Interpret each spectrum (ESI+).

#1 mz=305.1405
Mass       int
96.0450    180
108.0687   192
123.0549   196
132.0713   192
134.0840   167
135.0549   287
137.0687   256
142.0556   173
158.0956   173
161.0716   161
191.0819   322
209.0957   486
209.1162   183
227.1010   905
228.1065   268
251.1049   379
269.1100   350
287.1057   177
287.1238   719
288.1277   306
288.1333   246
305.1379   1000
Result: Precursor loses 3 H2O to 251.1049. No formula scored well. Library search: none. Retention time: 1.3 min.

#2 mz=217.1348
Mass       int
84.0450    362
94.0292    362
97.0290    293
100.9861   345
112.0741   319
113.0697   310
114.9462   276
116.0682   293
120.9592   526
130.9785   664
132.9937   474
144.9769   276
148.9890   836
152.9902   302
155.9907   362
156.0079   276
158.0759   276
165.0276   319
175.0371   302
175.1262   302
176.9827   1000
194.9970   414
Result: By mass alone: 84.0450 C4H6NO+. No formula scored well. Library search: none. Retention time: 1.3 min.

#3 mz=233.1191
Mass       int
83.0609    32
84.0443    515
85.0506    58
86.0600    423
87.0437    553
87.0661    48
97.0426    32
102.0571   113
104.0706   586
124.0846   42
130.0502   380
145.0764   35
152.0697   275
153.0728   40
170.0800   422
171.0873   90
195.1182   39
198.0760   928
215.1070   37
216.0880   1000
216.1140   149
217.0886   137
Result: By mass alone: 87.0437 C4H7O2+. No formula scored well. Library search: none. Retention time: 1.4 min.

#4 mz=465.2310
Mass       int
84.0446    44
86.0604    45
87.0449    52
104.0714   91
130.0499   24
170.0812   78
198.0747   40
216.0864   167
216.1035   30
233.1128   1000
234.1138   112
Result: By mass alone: 104.0714 C4H10NO2+, 87.0449 C4H7O2+. No formula scored well. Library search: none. Retention time: 1.5 min.

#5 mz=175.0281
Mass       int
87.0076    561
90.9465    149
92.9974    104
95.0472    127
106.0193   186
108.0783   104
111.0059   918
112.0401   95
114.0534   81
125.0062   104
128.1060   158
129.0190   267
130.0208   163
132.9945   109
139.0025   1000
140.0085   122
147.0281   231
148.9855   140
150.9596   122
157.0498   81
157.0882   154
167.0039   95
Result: By mass alone: 112.0401 C5H6NO2+. No formula scored well. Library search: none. Retention time: 1.6 min.

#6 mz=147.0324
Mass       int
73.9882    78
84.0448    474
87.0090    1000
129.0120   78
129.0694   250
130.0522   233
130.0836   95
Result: Precursor loses C2H4O2 to 87.0090. No formula scored well. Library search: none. Retention time: 1.6 min.

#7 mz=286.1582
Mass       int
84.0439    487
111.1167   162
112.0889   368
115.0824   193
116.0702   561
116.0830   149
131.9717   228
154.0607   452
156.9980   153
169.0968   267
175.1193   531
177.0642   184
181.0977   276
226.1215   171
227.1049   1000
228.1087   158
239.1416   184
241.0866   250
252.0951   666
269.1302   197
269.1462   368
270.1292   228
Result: Precursor loses NH3 to 269.1302. By mass alone: 116.0702 C5H10NO2+, 111.1167 C8H15+. No formula scored well. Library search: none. Retention time: 1.6 min.

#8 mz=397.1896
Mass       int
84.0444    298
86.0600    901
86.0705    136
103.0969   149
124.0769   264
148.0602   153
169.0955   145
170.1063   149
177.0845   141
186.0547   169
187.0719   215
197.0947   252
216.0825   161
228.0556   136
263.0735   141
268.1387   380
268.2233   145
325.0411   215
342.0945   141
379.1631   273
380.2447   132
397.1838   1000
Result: By mass alone: 103.0969 C3H11N4+, 86.0600 C4H8NO+. No formula scored well. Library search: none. Retention time: 1.7 min.

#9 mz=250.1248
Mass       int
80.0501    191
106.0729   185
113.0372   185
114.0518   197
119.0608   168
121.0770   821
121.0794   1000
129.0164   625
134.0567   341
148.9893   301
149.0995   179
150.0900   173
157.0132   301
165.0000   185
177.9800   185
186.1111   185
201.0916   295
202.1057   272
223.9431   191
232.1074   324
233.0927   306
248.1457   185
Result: Precursor loses C5H7NO3 to 121.0794. By mass alone: 80.0501 C5H6N+. No formula scored well. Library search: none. Retention time: 1.7 min.

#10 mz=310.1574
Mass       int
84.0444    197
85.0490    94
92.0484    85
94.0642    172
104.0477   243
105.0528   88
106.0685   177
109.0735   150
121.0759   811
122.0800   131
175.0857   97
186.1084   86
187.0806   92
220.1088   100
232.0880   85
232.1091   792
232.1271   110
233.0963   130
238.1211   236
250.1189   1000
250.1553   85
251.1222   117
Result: Precursor loses C6H6 to 232.1091. No formula scored well. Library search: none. Retention time: 1.7 min.

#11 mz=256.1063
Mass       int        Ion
80.0547    118
84.0446    740        C4H6NO+
108.0459   106        C6H6NO+
109.0502   53
124.0381   48
125.0833   40         C5H9N4+
126.0551   1000       C6H8NO2+
127.0581   119
128.0748   35
130.0499   930        C5H8NO3+
166.0933   45
176.9905   33
191.0798   63
192.0576   39
192.0684   83
192.1053   40
209.0952   47
219.0783   64
237.0923   48
238.0723   367
238.0962   52         C9H12N5O3+ (H2O lost)
239.0704   48
Result: Best ion formula, uncertain: C9H14N5O4+. Class: Carboxylic acids and derivatives. Confidence 0.60. Retention time: 1.8 min.
Candidates for C9H13N5O4 [M+H]+, with the chance of each: NC(=O)CCC(NC(=O)Cc1cn[nH]n1)C(=O)O (in silico): 0.12; not listed: 0.88

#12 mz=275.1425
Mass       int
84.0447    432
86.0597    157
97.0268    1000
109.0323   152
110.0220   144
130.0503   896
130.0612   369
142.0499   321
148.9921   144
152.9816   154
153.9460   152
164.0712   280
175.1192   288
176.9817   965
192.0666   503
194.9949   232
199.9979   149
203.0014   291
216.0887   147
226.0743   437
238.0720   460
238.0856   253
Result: By mass alone: 86.0597 C4H8NO+. No formula scored well. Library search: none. Retention time: 1.8 min.

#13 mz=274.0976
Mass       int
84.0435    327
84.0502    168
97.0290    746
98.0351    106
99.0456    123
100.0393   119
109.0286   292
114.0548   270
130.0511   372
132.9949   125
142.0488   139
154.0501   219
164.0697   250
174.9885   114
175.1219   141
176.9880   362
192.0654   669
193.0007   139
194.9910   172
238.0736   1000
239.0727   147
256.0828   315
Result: Precursor loses H2O to 256.0828, 2 H2O to 238.0736. Tentative formulas, best first: C11H16NO7+, score 0.08. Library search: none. Retention time: 1.9 min.

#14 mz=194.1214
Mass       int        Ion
84.0446    104        C4H6NO+
86.0975    91         C5H12N+
96.0603    117
97.0788    87
101.9390   91
107.0498   413        C7H7O+ (C4H9NO lost)
107.9669   135
111.0103   100
116.0698   109        C5H10NO2+ (C6H6 lost)
125.0045   130
130.0487   135
135.0424   1000       C8H7O2+ (C3H9N lost)
136.9515   83
137.1666   61
138.0717   139
139.0032   104
149.0659   126
149.0790   130
153.0640   83
157.0210   117
157.0364   109
161.0985   143
Result: C11H16NO2+; most likely C11H15NO2 as [M+H]+. No structure assigned. A better scan would help confirm this. Confidence 0.74. Retention time: 1.9 min.

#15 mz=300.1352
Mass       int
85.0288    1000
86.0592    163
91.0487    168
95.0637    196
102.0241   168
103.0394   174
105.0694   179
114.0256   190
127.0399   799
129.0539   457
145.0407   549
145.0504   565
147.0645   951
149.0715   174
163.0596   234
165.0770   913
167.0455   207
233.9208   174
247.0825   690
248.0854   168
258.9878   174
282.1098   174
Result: By mass alone: 86.0592 C4H8NO+. No formula scored well. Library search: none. Retention time: 2.0 min.

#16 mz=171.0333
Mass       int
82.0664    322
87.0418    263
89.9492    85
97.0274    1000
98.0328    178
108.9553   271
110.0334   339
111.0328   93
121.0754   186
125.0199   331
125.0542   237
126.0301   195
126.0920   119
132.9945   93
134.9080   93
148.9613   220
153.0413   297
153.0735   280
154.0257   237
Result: By mass alone: 110.0334 C4H4N3O+, 82.0664 C5H8N+. No formula scored well. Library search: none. Retention time: 2.1 min.

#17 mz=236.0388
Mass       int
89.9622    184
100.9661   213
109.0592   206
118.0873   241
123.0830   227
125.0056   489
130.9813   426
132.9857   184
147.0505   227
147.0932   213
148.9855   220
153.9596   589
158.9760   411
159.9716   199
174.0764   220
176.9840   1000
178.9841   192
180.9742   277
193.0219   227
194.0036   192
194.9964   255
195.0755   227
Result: No formula scored well. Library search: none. Retention time: 2.1 min.

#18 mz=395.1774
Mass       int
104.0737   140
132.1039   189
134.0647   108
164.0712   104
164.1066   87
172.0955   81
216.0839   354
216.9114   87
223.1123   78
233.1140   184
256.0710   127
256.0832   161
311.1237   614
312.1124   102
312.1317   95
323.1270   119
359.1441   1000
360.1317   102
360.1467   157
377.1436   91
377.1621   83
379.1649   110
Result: By mass alone: 132.1039 C6H14NO2+. No formula scored well. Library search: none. Retention time: 2.2 min.

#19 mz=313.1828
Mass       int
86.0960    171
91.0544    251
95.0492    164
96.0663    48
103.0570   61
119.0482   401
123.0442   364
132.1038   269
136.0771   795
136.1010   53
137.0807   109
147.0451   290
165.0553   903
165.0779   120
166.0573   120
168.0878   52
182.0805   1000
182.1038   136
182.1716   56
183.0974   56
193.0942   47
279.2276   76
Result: By mass alone: 132.1038 C6H14NO2+, 86.0960 C5H12N+. No formula scored well. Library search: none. Retention time: 2.4 min.

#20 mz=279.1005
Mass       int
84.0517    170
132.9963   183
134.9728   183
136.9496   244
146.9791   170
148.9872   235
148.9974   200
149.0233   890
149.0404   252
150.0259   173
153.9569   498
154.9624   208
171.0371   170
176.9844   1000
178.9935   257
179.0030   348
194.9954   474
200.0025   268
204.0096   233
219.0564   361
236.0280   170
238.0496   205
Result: Likely metal adduct ion. Confidence 0.58. Retention time: 2.4 min.

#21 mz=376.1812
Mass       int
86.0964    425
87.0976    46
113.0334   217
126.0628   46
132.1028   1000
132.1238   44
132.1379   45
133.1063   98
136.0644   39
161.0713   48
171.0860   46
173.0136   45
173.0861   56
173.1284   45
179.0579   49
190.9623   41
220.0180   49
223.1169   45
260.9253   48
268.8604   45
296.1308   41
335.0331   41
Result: By mass alone: 113.0334 C4H5N2O2+, 86.0964 C5H12N+. No formula scored well. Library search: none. Retention time: 2.5 min.

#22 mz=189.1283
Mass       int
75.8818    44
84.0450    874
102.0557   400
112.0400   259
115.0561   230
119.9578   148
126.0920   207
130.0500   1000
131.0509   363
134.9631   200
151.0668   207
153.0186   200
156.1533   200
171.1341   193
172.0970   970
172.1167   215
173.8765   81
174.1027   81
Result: No formula scored well. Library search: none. Retention time: 2.5 min.
